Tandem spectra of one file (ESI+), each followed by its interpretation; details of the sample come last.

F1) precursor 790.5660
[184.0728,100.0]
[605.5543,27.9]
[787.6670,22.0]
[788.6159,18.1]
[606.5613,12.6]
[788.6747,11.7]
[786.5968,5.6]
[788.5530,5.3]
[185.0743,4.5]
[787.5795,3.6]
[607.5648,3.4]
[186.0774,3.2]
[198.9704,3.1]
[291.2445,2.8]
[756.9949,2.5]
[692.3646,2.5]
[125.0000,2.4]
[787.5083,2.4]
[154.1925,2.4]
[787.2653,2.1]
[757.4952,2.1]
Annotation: Best ion formula, uncertain: C44H82NNaO7P+. Another ion of the same compound would help confirm this. (p = 0.83). tR 744 s.

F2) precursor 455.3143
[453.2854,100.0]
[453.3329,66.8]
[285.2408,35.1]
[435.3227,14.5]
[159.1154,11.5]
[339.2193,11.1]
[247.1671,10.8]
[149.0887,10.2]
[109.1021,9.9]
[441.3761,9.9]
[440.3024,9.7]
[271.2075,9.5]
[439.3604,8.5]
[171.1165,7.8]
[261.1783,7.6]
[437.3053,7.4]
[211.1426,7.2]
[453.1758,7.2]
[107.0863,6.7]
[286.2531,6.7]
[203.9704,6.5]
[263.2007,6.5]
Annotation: Best ion formula, uncertain: C29H43O4+. A better scan would help confirm this. Much of the strong signal is not assigned to this ion. tR 410 s.

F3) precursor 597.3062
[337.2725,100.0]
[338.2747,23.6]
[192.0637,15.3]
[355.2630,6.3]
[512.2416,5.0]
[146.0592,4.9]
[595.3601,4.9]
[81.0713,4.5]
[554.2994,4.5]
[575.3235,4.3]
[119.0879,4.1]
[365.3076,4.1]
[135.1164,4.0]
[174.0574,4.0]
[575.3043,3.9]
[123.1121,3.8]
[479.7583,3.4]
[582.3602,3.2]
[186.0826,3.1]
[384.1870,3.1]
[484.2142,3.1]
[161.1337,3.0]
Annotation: Best ion formula, uncertain: C27H50O12P+. A better scan would help confirm this. (p = 0.70). tR 422 s.

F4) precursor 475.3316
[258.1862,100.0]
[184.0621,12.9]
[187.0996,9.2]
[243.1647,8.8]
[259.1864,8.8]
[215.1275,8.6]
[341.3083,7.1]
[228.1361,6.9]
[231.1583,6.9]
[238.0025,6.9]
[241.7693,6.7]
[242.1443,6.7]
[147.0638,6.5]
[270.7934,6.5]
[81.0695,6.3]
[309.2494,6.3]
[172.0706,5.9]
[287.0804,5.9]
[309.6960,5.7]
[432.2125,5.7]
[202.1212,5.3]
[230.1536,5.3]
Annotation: By mass alone: 172.0706 C6H10N3O3+, 81.0695 C6H9+. No formula scored well. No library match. tR 684 s.

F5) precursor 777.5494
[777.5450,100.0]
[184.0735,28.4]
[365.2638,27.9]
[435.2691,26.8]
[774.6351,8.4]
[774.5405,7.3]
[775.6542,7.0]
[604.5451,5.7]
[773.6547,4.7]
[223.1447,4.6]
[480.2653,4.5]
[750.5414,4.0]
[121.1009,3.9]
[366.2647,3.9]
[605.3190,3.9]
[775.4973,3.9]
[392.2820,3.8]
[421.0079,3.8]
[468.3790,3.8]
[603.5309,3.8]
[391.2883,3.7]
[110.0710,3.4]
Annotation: Neutral losses: HCN to 750.5414. By mass alone: 121.1009 C9H13+. No formula scored well. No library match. tR 705 s.

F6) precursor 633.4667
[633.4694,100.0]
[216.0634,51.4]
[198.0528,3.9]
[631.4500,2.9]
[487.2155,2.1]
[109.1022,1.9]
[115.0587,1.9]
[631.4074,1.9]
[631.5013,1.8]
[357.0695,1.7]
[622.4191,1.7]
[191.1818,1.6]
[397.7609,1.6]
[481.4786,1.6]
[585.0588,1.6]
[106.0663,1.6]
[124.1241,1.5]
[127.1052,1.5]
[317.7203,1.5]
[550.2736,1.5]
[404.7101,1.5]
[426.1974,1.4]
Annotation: Best ion formula, uncertain: C36H66NaO7+. Another ion of the same compound would help confirm this. (p = 0.73). tR 600 s.

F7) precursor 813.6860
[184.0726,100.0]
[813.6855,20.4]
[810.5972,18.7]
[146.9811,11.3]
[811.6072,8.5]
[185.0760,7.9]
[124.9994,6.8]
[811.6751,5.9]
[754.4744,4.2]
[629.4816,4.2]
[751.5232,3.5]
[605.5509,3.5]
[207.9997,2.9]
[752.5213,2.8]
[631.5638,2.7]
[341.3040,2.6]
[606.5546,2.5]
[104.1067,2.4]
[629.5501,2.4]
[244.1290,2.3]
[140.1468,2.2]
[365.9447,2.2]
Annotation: C47H94N2O6P+; most likely C47H93N2O6P as [M+H]+. No structure assigned. (p = 0.89). tR 628 s.

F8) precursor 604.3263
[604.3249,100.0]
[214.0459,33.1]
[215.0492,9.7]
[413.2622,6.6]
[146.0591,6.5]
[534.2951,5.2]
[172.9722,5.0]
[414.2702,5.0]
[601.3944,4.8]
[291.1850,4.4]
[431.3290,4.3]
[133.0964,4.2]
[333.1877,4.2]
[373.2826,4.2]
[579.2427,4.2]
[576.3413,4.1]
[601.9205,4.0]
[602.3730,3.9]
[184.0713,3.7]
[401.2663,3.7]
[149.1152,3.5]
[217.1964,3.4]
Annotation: Best ion formula, uncertain: C34H47NNaO7+. Another ion of the same compound would help confirm this. tR 422 s.

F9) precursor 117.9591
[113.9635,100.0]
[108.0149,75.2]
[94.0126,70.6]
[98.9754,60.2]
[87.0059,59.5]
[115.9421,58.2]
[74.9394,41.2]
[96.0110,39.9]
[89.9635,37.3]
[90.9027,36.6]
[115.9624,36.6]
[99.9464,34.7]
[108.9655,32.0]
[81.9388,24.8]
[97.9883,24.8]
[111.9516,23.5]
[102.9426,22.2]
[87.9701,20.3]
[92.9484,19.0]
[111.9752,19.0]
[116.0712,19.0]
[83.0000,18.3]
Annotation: Neutral losses: CO to 89.9635, 2 H2O to 81.9388. No formula scored well. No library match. tR 900 s.

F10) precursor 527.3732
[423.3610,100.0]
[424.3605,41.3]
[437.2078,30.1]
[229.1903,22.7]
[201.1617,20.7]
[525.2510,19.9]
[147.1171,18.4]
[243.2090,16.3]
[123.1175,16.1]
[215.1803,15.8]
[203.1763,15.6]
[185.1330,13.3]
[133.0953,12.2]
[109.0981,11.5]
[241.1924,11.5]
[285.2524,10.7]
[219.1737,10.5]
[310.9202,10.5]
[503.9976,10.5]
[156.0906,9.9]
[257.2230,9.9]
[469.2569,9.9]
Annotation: Fragments: 423.3610 C30H47O+, 147.1171 C11H15+. Best ion formula, uncertain: C33H51O5+. Much of the strong signal is not assigned to this ion. tR 484 s.

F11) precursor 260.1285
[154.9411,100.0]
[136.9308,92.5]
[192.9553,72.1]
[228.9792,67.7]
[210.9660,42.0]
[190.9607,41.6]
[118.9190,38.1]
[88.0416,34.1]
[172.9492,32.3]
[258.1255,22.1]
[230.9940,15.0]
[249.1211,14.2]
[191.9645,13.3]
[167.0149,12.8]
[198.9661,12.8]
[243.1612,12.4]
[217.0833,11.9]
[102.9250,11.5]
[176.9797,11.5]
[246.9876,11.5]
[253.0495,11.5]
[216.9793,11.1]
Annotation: Likely inorganic or metal-containing ion. (p = 0.80). tR 423 s.

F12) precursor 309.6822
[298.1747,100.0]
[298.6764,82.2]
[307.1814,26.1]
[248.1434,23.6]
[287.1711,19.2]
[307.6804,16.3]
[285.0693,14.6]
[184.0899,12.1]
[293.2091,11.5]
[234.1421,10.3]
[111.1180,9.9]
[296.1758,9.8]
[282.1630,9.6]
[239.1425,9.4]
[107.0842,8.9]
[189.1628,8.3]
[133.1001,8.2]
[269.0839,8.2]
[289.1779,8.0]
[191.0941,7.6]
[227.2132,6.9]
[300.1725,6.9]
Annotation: No formula scored well. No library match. tR 434 s.

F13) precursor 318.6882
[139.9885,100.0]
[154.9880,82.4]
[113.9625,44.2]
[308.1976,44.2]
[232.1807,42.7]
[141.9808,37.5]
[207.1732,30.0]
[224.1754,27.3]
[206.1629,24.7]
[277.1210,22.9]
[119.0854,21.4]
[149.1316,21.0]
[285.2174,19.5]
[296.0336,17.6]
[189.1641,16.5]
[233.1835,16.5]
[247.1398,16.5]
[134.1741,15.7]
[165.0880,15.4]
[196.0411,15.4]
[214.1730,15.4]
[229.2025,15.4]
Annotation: No formula scored well. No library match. tR 532 s.

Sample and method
Source: Mus musculus
Acquired on: maXis
Preparation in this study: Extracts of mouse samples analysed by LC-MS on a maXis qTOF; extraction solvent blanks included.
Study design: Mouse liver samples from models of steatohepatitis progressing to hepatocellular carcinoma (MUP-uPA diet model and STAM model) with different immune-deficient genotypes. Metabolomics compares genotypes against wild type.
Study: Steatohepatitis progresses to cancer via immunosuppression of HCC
Keywords: HCC, NAFLD, NASH
MassIVE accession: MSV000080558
